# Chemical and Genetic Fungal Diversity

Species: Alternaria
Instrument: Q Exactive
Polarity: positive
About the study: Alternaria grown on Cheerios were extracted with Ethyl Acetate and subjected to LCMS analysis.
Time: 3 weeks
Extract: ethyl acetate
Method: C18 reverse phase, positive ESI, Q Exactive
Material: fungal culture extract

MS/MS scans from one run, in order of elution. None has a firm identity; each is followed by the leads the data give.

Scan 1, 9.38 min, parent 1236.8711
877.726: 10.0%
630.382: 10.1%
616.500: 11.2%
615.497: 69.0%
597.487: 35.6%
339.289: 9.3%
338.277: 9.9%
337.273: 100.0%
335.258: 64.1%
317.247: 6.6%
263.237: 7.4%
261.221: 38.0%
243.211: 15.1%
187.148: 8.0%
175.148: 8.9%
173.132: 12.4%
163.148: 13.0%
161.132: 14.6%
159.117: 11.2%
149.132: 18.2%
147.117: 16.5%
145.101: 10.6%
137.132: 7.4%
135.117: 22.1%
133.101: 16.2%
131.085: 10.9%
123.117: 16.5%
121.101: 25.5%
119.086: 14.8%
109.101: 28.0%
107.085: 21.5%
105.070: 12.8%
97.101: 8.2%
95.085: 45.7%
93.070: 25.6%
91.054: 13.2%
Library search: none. Formula: undetermined. Small ions: 135.117 C10H15+, 121.101 C9H13+, 109.101 C8H13+, 95.085 C7H11+, 93.070 C7H9+.

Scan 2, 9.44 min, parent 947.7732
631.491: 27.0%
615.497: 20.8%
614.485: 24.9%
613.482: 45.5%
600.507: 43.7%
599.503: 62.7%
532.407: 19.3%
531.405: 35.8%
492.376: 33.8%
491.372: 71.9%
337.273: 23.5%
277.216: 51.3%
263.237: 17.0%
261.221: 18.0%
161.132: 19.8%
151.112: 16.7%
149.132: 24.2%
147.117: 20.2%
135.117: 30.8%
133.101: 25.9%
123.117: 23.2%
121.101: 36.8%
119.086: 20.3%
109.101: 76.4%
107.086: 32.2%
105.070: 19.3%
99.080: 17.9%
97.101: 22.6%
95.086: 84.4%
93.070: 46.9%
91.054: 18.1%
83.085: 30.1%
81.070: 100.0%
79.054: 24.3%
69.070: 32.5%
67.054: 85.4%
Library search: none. Formula: undetermined. Small ions: 109.101 C8H13+, 95.086 C7H11+, 93.070 C7H9+, 81.070 C6H9+, 67.054 C5H7+.

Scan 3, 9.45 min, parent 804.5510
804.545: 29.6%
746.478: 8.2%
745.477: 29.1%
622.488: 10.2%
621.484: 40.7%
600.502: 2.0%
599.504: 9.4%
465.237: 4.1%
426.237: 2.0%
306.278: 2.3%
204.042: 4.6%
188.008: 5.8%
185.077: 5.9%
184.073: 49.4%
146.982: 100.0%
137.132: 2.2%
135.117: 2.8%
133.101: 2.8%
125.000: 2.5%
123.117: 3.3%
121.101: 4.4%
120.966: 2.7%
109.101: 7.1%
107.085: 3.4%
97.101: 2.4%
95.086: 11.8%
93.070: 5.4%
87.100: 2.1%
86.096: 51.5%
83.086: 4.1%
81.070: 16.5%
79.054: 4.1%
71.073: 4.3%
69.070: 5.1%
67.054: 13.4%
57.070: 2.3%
Fragments: 745.477 C41H71NaO8P+, 146.982 C2H5NaO4P+, 95.086 C7H11+, 86.096 C5H12N+, 81.070 C6H9+, 67.054 C5H7+. Likely formula C44H80NO8P ([M+Na]+, ion C44H80NNaO8P+). Class: Glycerophospholipids. Estimated probability 0.73.

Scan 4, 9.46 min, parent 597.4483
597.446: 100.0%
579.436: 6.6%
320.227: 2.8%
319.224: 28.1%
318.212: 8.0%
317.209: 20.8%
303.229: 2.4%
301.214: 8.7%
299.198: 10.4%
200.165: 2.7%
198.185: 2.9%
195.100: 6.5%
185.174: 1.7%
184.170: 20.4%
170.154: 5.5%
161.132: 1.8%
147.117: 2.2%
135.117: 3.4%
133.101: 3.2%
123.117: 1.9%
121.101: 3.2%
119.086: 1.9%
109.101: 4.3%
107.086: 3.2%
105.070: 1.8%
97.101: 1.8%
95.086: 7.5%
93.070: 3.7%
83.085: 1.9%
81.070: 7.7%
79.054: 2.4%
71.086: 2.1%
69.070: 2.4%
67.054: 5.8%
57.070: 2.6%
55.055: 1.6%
Assigned ions: 319.224 C18H32NaO3+, 317.209 C18H30NaO3+. Likely formula C36H62O5 ([M+Na]+, ion C36H62NaO5+). Estimated probability 0.72.

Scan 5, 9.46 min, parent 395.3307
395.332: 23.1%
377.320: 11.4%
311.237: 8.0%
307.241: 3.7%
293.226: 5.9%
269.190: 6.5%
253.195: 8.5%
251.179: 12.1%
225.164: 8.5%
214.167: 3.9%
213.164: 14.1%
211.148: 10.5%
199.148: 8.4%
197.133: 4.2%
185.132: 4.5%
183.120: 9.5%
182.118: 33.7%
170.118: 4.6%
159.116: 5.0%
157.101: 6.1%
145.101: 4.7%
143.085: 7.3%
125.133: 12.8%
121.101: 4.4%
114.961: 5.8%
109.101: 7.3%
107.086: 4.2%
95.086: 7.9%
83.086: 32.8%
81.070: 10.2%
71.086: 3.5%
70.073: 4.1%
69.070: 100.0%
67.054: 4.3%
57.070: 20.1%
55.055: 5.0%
Fragment formulas: 83.086 C6H11+, 69.070 C5H9+, 57.070 C4H9+. Likely formula C28H42O ([M+H]+, ion C28H43O+). Class: Steroids and steroid derivatives. Estimated probability 0.76.
Ranked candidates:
  CC(C)C(C)C=CC(C)C1CC=C2C3=C(CCC21C)C1(C)CCC(O)CC1=CC3 as [M+H]+: 0.34
  Cerevisterol, CC(C)C(C)C=CC(C)C1CCC2C3=CC(O)C4(O)CC(O)CCC4(C)C3CCC21C as [M+H-2H2O]+: 0.14
  not listed: 0.52

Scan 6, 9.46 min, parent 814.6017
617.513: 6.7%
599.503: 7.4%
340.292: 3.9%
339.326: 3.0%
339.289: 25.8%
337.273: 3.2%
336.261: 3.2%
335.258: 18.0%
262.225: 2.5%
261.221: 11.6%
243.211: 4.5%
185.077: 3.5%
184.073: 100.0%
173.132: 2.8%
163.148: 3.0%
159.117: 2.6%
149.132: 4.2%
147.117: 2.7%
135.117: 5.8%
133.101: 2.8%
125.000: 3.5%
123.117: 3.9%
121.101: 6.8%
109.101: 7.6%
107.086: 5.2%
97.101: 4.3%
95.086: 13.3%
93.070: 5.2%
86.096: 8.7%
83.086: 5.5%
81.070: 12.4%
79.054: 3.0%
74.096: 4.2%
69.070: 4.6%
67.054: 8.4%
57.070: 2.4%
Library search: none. Formula: undetermined. Small ions: 109.101 C8H13+, 95.086 C7H11+, 86.096 C5H12N+, 81.070 C6H9+, 67.054 C5H7+.

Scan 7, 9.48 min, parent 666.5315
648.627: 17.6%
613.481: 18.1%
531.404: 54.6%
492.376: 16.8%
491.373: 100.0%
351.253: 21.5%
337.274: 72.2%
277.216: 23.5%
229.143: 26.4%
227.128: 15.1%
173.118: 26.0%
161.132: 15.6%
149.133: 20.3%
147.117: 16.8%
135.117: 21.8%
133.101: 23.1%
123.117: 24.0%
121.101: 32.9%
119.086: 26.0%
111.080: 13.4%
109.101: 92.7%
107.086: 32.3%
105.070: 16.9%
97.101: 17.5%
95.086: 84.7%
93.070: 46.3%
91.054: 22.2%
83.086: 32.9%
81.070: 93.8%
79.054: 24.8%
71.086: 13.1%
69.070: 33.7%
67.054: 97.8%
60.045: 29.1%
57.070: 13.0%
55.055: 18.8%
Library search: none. Candidate ion formulas, none certain: C39H72NO7+ 0.56. Assuming C39H72NO7+: fragments: 491.373 C30H51O5+, 337.274 C21H37O3+, 109.101 C8H13+, 95.086 C7H11+, 81.070 C6H9+, 67.054 C5H7+.

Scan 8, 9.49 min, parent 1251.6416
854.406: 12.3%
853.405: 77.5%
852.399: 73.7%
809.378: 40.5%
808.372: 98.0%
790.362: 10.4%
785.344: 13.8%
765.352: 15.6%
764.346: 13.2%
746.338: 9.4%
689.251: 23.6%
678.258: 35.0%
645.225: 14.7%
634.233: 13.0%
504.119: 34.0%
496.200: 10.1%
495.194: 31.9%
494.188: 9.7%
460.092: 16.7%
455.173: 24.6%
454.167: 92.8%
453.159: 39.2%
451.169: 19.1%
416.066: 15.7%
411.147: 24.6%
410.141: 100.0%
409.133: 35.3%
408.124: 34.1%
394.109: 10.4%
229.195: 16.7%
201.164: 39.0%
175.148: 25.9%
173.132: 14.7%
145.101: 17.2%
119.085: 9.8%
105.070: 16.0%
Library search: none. Formula: undetermined. Small ions: 173.132 C13H17+, 145.101 C11H13+, 119.085 C9H11+, 105.070 C8H9+.

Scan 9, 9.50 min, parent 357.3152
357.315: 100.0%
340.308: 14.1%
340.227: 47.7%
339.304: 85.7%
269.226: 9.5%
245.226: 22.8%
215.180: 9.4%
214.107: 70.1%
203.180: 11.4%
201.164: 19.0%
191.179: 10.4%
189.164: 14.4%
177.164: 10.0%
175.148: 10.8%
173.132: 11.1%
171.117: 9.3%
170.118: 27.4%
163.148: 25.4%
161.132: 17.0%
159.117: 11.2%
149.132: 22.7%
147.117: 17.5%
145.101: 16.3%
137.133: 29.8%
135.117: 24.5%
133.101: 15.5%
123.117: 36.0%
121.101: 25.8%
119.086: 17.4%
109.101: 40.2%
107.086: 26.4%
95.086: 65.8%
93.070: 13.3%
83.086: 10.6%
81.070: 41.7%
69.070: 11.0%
Main product ions: 339.304 C25H39+, 95.086 C7H11+, 81.070 C6H9+. Likely formula C25H40O ([M+H]+, ion C25H41O+). Estimated probability 0.75.

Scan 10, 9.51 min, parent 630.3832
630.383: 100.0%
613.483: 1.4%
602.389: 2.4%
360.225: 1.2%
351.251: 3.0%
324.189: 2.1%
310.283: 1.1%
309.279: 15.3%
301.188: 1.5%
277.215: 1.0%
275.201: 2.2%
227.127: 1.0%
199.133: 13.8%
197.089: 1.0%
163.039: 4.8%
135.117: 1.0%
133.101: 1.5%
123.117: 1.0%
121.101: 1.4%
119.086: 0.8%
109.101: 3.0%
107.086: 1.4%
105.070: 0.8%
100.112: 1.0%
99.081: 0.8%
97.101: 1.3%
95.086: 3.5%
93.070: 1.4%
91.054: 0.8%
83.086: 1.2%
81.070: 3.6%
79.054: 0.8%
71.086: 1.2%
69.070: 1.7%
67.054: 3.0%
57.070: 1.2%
Likely formula C31H53N5O7 ([M+Na]+, ion C31H53N5NaO7+). Class: Peptidomimetics. Another ion of the same compound would help confirm this. Estimated probability 0.86.

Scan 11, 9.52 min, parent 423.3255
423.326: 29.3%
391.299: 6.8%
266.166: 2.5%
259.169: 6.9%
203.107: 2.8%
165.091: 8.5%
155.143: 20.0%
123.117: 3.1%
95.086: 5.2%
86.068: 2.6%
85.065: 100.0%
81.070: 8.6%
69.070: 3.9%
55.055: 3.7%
Main product ions: 155.143 C10H19O+, 85.065 C5H9O+, 81.070 C6H9+. Ion formula probably C29H43O2+. Estimated probability 0.72.

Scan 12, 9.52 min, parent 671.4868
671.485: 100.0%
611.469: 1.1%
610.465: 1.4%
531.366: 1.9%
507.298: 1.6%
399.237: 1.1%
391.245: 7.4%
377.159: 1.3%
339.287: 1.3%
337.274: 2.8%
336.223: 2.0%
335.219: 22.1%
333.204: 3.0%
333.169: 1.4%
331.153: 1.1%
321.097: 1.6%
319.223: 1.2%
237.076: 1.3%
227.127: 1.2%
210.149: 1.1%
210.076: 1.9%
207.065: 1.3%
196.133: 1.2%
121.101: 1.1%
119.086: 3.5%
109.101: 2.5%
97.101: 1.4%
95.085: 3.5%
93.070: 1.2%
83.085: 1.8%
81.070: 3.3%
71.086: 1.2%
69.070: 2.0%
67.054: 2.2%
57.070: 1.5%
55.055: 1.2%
Ion formula probably C39H68NaO7+.

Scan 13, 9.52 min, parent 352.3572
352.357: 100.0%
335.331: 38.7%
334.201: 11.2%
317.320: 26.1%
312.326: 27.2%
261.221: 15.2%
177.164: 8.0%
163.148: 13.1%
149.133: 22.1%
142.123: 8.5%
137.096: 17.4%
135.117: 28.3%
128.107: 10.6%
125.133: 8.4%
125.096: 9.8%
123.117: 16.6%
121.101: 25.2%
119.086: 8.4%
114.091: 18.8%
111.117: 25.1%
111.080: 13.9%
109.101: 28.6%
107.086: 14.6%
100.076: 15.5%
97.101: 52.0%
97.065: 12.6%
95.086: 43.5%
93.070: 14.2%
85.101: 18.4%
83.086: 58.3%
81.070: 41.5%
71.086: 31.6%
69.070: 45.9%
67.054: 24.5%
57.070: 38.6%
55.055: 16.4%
Peaks explained: 97.101 C7H13+, 95.086 C7H11+, 83.086 C6H11+, 69.070 C5H9+. Likely formula C23H45NO ([M+H]+, ion C23H46NO+). Class: Fatty Acyls. Estimated probability 0.92.

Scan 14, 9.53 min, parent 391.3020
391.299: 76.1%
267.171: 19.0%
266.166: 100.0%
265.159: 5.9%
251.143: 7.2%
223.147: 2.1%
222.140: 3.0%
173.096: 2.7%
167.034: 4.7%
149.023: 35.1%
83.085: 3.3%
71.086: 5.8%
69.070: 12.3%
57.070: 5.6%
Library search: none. Formula: undetermined. Small ions: 71.086 C5H11+, 69.070 C5H9+, 57.070 C4H9+.

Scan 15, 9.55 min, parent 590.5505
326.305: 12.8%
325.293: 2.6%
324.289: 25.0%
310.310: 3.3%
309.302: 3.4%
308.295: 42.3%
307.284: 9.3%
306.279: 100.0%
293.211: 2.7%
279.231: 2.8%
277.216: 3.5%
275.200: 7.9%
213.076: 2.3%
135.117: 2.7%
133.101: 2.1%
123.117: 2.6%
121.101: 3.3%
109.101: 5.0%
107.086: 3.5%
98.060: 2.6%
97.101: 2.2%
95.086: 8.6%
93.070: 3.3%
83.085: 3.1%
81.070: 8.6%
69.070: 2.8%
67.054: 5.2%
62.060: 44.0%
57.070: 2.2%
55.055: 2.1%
Fragments: 326.305 C20H40NO2+, 324.289 C20H38NO2+, 308.295 C20H38NO+, 306.279 C20H36NO+, 95.086 C7H11+, 62.060 C2H8NO+. Likely formula C38H71NO3 ([M+H]+, ion C38H72NO3+). Estimated probability 0.84.

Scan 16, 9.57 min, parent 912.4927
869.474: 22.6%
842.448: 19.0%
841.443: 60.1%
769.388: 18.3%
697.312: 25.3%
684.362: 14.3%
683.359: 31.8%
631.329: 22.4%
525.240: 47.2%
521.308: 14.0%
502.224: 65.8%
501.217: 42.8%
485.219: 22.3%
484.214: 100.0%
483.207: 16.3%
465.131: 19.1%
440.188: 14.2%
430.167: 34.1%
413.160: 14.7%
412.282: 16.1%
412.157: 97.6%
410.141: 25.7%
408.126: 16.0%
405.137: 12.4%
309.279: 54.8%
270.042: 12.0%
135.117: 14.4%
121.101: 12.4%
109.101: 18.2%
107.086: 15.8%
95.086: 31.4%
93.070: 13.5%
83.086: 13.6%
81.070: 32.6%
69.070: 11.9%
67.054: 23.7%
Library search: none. Formula: undetermined. Small ions: 109.101 C8H13+, 107.086 C8H11+, 95.086 C7H11+, 81.070 C6H9+, 67.054 C5H7+.
